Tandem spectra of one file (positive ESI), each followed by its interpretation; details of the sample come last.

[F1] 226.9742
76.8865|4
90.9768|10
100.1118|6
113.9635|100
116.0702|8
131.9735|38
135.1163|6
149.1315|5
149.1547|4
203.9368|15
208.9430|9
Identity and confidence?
Likely inorganic or metal-containing ion. (p = 0.80). Eluted at 195 s.

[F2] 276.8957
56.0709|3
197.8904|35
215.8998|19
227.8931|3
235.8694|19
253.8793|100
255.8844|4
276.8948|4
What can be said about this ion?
Likely inorganic or metal-containing ion. (p = 0.80). Eluted at 195 s.

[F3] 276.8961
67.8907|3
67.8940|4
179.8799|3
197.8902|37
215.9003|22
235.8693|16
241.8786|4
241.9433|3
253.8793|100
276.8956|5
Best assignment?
Likely inorganic or metal-containing ion. (p = 0.80). Eluted at 516 s.

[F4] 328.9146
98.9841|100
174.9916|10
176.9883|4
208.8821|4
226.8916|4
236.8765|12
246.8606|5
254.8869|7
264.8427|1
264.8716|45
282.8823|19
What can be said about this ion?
Likely inorganic or metal-containing ion. (p = 0.80). Eluted at 518 s.

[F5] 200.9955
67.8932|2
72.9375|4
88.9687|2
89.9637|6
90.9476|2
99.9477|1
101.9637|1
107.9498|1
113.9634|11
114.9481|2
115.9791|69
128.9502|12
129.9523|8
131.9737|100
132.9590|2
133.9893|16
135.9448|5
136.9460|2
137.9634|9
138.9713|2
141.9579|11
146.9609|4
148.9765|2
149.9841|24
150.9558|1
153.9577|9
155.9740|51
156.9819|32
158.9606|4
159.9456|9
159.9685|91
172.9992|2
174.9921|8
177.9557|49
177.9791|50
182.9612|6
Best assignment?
Likely inorganic or metal-containing ion. (p = 0.80). Eluted at 518 s.

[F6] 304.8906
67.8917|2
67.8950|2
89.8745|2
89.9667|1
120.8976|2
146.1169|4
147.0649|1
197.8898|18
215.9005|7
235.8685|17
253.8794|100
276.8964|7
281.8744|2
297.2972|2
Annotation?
Likely inorganic or metal-containing ion. (p = 0.80). Eluted at 519 s.

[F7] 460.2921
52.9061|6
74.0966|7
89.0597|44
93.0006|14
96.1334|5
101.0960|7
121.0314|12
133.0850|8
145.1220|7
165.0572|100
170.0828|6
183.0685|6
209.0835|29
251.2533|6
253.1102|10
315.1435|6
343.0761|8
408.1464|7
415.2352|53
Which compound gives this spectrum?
Precursor loses C2H7N to 415.2352. Low-mass fragments fit 145.1220 C8H17O2+, 101.0960 C6H13O+, 89.0597 C4H9O2+, 74.0966 C4H12N+. Eluted at 720 s.

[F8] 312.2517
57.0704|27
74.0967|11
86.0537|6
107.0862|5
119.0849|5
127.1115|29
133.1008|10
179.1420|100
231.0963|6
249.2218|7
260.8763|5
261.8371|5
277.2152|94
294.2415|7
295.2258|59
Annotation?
Ion C18H34NO3+, likely [M+NH4]+ of C18H30O3; structure open. (p = 0.79). Eluted at 992 s.
Candidates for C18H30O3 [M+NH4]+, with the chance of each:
7-(5-heptylfuran-2-yl)heptanoic acid, CCCCCCCc1ccc(CCCCCCC(=O)O)o1: 0.14
other: 0.86
Fragment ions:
57.0704 = C4H9+
107.0862 = C8H11+
119.0849 = C9H11+
127.1115 = C8H15O+
133.1008 = C10H13+
179.1420 = C12H19O+
249.2218 = C17H29O+ (loss of CH5NO2)
277.2152 = C18H29O2+ (loss of H2O + NH3)
294.2415 = C18H32NO2+ (loss of H2O)
295.2258 = C18H31O3+ (loss of NH3)

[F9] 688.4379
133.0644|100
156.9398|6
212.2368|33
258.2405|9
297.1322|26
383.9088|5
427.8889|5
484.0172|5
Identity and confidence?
Tentative composition C39H62NO9+. (p = 0.51). Eluted at 1010 s.
Fragment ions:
133.0644 = C9H9O+
212.2368 = C14H30N+
297.1322 = C15H21O6+

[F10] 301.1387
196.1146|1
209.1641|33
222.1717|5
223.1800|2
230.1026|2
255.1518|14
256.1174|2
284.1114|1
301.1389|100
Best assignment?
Tentative composition C16H22NaO4+. This ion alone may not settle the call. Eluted at 1022 s.

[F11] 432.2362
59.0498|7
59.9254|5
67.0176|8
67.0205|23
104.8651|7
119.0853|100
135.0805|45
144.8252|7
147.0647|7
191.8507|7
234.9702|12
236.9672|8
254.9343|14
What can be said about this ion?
Tentative composition C24H34NO6+. (p = 0.50). Eluted at 1026 s.
Fragment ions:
59.0498 = C3H7O+
67.0176 = C4H3O+
119.0853 = C9H11+
135.0805 = C9H11O+
147.0647 = C6H11O4+

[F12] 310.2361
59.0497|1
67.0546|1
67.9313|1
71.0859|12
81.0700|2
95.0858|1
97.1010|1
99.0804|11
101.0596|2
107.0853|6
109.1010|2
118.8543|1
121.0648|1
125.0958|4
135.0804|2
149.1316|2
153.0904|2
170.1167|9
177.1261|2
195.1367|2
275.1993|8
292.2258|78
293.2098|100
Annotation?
Tentative composition C18H32NO3+. This spectrum alone may not be enough to confirm it. (p = 0.83). Eluted at 1045 s.
Fragment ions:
71.0859 = C5H11+
99.0804 = C6H11O+
107.0853 = C8H11+
170.1167 = C9H16NO2+
275.1993 = C18H27O2+ (loss of H2O + NH3)
292.2258 = C18H30NO2+ (loss of H2O)
293.2098 = C18H29O3+ (loss of NH3)

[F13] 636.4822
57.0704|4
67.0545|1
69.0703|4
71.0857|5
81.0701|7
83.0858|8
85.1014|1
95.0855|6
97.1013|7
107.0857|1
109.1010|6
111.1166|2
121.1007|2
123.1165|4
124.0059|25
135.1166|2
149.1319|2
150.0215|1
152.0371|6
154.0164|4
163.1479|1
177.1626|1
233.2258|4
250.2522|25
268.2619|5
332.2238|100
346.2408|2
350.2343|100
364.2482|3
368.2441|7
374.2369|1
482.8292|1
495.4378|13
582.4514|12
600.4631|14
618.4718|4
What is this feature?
Tentative composition C34H70NO7S+. (p = 0.55). Eluted at 1059 s.
Fragment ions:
57.0704 = C4H9+
71.0857 = C5H11+
81.0701 = C6H9+
83.0858 = C6H11+
95.0855 = C7H11+
97.1013 = C7H13+
109.1010 = C8H13+
124.0059 = C2H6NO3S+
152.0371 = C4H10NO3S+
154.0164 = C3H8NO4S+
233.2258 = C17H29+
250.2522 = C17H32N+
268.2619 = C17H34NO+
332.2238 = C17H34NO3S+
350.2343 = C17H36NO4S+
600.4631 = C34H66NO5S+ (loss of 2 H2O)

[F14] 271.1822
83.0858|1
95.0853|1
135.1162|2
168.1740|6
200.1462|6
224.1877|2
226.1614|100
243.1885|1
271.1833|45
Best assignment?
Ion C14H27N2OS+, likely [M+H]+ of C14H26N2OS; structure open. Class: Carboxylic acids and derivatives. (p = 0.74). Eluted at 1073 s.
Candidates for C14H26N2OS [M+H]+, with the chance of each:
NC(=O)C1(N)CCCC1CCSCC1CCCC1: 0.14
other: 0.86
Fragment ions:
168.1740 = C11H22N+
200.1462 = C11H22NS+ (loss of C3H5NO)
226.1614 = C13H24NS+ (loss of CH3NO)
271.1833 = C14H27N2OS+ precursor

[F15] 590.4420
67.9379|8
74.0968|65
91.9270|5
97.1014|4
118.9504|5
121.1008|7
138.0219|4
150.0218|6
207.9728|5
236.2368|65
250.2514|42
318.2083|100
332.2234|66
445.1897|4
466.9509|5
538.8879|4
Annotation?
Tentatively CCCCCCCCCCCC=CC(O)C(CS(=O)(=O)O)NC(=O)C(O)CCCCCCCCCCCCCC or a related isomer (C32H63NO6S, [M+H]+). Class: Fatty Acyls. (p = 0.52). Eluted at 1096 s.
Candidates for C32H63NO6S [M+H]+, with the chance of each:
CCCCCCCCCCCC=CC(O)C(CS(=O)(=O)O)NC(=O)C(O)CCCCCCCCCCCCCC: 0.29
CC(C)CCCCCCCCCC=CC(O)C(CS(=O)(=O)O)NC(=O)C(O)CCCCCCCCCCC(C)C: 0.15
CC(C)CCCCCCCCC=CC(O)C(CS(=O)(=O)O)NC(=O)C(O)CCCCCCCCCCCC(C)C (in silico): 0.06
CCCCCCCCCCCCC=CC(O)C(CS(=O)(=O)O)NC(=O)C(O)CCCCCCCCCCCCC: 0.03
other: 0.47
Fragment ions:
74.0968 = C4H12N+
97.1014 = C7H13+
121.1008 = C9H13+
138.0219 = C3H8NO3S+
150.0218 = C4H8NO3S+
236.2368 = C16H30N+
318.2083 = C16H32NO3S+

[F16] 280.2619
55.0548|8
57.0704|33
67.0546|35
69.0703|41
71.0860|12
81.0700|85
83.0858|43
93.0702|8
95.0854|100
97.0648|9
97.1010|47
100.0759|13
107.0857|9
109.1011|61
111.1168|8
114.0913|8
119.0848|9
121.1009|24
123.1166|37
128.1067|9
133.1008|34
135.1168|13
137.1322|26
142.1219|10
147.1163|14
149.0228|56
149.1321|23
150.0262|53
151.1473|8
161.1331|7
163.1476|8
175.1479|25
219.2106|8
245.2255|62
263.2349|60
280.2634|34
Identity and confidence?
Composition C18H34NO+; not identified further. Class: Fatty Acyls. (p = 1.00). Eluted at 1124 s.
Fragment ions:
55.0548 = C4H7+
57.0704 = C4H9+
67.0546 = C5H7+
69.0703 = C5H9+
71.0860 = C5H11+
81.0700 = C6H9+
83.0858 = C6H11+
93.0702 = C7H9+
95.0854 = C7H11+
97.0648 = C6H9O+
97.1010 = C7H13+
100.0759 = C5H10NO+
107.0857 = C8H11+
109.1011 = C8H13+
111.1168 = C8H15+
114.0913 = C6H12NO+
119.0848 = C9H11+
121.1009 = C9H13+
123.1166 = C9H15+
128.1067 = C7H14NO+
133.1008 = C10H13+
135.1168 = C10H15+
137.1322 = C10H17+
142.1219 = C8H16NO+
147.1163 = C11H15+
149.1321 = C11H17+
151.1473 = C11H19+
163.1476 = C12H19+
219.2106 = C16H27+ (loss of C2H7NO)
245.2255 = C18H29+ (loss of H2O + NH3)
280.2634 = C18H34NO+ precursor

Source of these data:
Species: Leeuwenhoekiella aequorea
Acquired on: Q Exactive Plus
Preparation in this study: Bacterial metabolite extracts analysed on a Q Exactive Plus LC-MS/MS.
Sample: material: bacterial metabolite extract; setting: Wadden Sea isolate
Study: microbeMASST submission MPI Bremen
